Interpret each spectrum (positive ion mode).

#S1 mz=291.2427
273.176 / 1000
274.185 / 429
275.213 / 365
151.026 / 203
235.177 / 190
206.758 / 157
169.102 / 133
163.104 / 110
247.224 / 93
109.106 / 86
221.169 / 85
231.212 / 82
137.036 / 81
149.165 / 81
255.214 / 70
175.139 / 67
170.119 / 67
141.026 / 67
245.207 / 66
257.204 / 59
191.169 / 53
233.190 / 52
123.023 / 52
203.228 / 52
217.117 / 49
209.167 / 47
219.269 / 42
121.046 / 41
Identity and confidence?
Tentative composition C18H31N2O+. This scan alone may not settle the call. Eluted at 10.4 min.

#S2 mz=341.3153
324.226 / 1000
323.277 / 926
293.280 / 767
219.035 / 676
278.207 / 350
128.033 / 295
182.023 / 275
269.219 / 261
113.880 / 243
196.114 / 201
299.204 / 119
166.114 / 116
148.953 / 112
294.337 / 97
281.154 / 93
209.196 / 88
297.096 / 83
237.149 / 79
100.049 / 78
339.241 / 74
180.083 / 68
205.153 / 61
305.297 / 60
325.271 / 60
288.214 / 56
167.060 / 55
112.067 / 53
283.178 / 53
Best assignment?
Tentative composition C20H41N2O2+. This scan alone may not settle the call. Some main peaks are unassigned, so the spectrum may be mixed. Eluted at 10.4 min.

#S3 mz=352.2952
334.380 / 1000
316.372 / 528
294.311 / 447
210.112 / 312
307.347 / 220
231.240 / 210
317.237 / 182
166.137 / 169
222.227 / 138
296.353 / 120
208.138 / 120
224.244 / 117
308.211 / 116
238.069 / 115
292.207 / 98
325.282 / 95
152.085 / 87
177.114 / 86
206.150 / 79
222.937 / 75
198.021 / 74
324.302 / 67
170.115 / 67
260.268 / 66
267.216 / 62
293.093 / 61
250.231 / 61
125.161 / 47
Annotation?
Tentative composition C20H38N3O2+. This scan alone may not settle the call. Eluted at 10.5 min.

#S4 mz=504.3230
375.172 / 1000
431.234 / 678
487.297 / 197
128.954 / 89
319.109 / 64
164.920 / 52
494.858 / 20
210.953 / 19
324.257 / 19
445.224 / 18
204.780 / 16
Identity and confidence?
Tentative composition C29H47NO4P+. Estimated probability 0.59. Eluted at 10.6 min.
Ranked candidates for C29H43O4P [M+NH4]+: CC(C)(C)c1cc2c(c(C(C)(C)C)c1)OP(=O)(O)Oc1c(cc(C(C)(C)C)cc1C(C)(C)C)C2: 0.47; not listed: 0.53
Annotated peaks: m/z 487.297 C29H44O4P+ (NH3 lost); m/z 431.234 C25H36O4P+ (C4H11N lost); m/z 375.172 C21H28O4P+ (C8H19N lost); m/z 319.109 C17H20O4P+ (C12H27N lost)

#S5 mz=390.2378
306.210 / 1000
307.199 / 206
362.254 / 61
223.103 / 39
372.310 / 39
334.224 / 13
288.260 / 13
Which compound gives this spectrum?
Ion formula C21H32N3O4+; adduct and structure open. This scan alone may not settle the call. Eluted at 10.7 min.

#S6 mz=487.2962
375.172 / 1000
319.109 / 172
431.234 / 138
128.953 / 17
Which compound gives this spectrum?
[M+H]+ of C29H43O4P; best candidate, uncertain: CC(C)(C)c1cc2c(c(C(C)(C)C)c1)OP(=O)(O)Oc1c(cc(C(C)(C)C)cc1C(C)(C)C)C2. Class: Organic phosphoric acids and derivatives. Estimated probability 0.53. Eluted at 10.7 min.
Ranked candidates for C29H43O4P [M+H]+: CC(C)(C)c1cc2c(c(C(C)(C)C)c1)OP(=O)(O)Oc1c(cc(C(C)(C)C)cc1C(C)(C)C)C2: 0.53; CC(C)(C)c1ccc2c(C(C)(C)C)c1Cc1c(C(C)(C)C)ccc(c1C(C)(C)C)OP(=O)(O)O2: 0.04; COP1(=O)Oc2c(cc(C(C)(C)C)cc2C(C)(C)C)-c2cc(C(C)(C)C)cc(C(C)(C)C)c2O1: 0.04; CC(C)(C)c1cc2c(c(C(C)(C)C)c1)Cc1c(cc(C(C)(C)C)cc1C(C)(C)C)OP(=O)(O)O2: 0.04; not listed: 0.35
Annotated peaks: m/z 431.234 C25H36O4P+ (C4H8 lost); m/z 375.172 C21H28O4P+ (C8H16 lost); m/z 319.109 C17H20O4P+ (C12H24 lost)

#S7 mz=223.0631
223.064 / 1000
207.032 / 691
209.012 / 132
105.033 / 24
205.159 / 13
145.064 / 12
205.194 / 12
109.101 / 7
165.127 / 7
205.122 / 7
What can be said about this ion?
Likely siloxane background ion. Estimated probability 0.95. Eluted at 10.7 min.

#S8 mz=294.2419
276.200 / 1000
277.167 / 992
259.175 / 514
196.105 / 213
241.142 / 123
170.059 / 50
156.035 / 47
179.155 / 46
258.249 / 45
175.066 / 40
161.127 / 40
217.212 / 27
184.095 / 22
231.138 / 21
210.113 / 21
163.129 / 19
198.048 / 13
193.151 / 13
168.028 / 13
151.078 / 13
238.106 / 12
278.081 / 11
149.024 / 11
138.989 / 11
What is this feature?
Ion formula C18H32NO2+; adduct and structure open. This scan alone may not settle the call. Some main peaks are unassigned, so the spectrum may be mixed. Eluted at 10.8 min.

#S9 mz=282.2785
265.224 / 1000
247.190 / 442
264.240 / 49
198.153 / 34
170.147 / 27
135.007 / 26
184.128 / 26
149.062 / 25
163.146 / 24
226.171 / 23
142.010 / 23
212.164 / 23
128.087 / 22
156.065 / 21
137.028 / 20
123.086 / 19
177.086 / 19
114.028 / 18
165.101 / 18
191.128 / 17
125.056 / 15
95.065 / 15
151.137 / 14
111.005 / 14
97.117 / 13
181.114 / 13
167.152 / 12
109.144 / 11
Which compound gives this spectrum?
Ion formula C18H36NO+; adduct and structure open. This scan alone may not settle the call. Some main peaks are unassigned, so the spectrum may be mixed. Eluted at 10.8 min.

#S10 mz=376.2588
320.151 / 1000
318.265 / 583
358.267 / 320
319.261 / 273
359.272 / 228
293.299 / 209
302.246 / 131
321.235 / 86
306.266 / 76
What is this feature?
Ion formula C21H34N3O3+; adduct and structure open. This scan alone may not settle the call. Eluted at 10.8 min.

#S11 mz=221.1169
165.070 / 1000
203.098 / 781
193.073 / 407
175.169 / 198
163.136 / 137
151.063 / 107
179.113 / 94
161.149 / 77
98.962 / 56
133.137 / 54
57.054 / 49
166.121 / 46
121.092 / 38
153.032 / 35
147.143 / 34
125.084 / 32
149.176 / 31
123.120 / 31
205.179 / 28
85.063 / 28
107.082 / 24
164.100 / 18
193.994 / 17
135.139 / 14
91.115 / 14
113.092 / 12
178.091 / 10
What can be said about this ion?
Tentative composition C13H17O3+. Some main peaks are unassigned, so the spectrum may be mixed. Eluted at 10.9 min.

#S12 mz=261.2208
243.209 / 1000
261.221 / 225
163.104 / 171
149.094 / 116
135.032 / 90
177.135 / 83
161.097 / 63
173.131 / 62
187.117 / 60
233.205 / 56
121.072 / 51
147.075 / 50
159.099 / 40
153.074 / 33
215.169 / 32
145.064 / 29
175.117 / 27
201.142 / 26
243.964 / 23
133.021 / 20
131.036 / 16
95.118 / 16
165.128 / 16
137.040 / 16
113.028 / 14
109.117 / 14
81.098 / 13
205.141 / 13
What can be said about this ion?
Tentative composition C18H29O+. Estimated probability 0.76. Eluted at 10.9 min.
Annotated peaks: m/z 261.221 C18H29O+ precursor; m/z 243.209 C18H27+ (H2O lost); m/z 161.097 C11H13O+ (C7H16 lost)

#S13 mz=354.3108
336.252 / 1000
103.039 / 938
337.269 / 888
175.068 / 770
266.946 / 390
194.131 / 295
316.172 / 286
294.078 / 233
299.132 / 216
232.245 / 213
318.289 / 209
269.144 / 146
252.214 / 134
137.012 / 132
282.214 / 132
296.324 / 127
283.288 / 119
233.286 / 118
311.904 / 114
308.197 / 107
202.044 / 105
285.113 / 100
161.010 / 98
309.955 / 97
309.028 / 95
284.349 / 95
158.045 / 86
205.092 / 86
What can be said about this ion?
Likely siloxane background ion. This scan alone may not settle the call. Estimated probability 0.93. Eluted at 10.9 min.

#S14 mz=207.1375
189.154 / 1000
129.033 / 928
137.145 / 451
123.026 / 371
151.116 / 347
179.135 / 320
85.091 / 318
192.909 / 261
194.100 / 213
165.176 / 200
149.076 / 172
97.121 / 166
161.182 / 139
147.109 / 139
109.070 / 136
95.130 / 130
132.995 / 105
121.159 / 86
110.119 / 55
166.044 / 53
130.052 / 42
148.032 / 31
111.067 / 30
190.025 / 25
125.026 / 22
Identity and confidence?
Ion formula C13H19O2+; adduct and structure open. This scan alone may not settle the call. Eluted at 11.0 min.

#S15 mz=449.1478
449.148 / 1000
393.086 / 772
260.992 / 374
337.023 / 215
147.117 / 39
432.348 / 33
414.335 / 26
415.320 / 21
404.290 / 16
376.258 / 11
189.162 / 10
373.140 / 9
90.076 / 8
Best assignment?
Ranked ion formulas (unconfirmed): C20H25N4O6S+ 0.44. Mass differences fit C4H8 to 393.086. Small ions: 147.117 C11H15+. Eluted at 11.0 min.

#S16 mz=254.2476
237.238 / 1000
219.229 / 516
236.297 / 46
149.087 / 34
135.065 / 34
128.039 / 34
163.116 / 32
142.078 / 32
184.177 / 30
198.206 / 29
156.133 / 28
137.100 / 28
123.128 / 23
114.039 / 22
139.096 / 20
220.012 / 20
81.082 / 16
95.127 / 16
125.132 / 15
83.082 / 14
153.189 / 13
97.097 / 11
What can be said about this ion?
Ion formula C16H32NO+; adduct and structure open. This scan alone may not settle the call. Some main peaks are unassigned, so the spectrum may be mixed. Eluted at 11.2 min.

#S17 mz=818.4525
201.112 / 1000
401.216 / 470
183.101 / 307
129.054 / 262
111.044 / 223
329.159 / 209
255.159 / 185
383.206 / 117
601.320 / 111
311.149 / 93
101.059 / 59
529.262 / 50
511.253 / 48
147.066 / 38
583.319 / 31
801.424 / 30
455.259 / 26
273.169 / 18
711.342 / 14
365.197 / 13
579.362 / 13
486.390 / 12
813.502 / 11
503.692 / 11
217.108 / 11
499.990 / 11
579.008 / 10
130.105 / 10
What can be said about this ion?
[M+NH4]+ of C40H64O16; best candidate, uncertain: O=C1CCCCC(=O)OCCCCOC(=O)CCCCC(=O)OCCCCOC(=O)CCCCC(=O)OCCCCOC(=O)CCCCC(=O)OCCCCO1. Estimated probability 0.61. Eluted at 11.2 min.
Ranked candidates for C40H64O16 [M+NH4]+: O=C1CCCCC(=O)OCCCCOC(=O)CCCCC(=O)OCCCCOC(=O)CCCCC(=O)OCCCCOC(=O)CCCCC(=O)OCCCCO1: 0.61; not listed: 0.39
Annotated peaks: m/z 601.320 C30H49O12+; m/z 529.262 C26H41O11+; m/z 511.253 C26H39O10+; m/z 401.216 C20H33O8+; m/z 383.206 C20H31O7+; m/z 329.159 C16H25O7+; m/z 311.149 C16H23O6+; m/z 255.159 C14H23O4+; m/z 201.112 C10H17O4+; m/z 183.101 C10H15O3+; m/z 129.054 C6H9O3+; m/z 111.044 C6H7O2+; m/z 101.059 C5H9O2+

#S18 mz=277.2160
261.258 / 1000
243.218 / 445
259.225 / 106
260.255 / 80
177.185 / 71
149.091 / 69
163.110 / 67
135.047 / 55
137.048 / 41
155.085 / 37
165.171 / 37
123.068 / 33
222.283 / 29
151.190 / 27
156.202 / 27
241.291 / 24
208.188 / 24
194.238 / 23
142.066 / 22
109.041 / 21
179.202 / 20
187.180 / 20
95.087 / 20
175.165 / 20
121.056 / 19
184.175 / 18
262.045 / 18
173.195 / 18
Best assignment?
Tentative composition C18H29O2+. This scan alone may not settle the call. Some main peaks are unassigned, so the spectrum may be mixed. Eluted at 11.3 min.

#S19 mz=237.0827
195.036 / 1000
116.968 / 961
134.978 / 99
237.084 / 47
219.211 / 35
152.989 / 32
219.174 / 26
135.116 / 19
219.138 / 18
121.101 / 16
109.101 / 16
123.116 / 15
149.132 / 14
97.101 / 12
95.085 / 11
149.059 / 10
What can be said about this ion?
Probably not a sample metabolite as such: calcium adduct ion, CaC8H21O3S+. Estimated probability 0.93. Eluted at 11.3 min.

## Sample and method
Species: Homo sapiens
Mass spectrometer: LTQ Orbitrap Velos
This injection: time: 18 hours; method: lipidomics, positive mode; material: Calu-3 2B4 cells; treatment: mock infection
Title: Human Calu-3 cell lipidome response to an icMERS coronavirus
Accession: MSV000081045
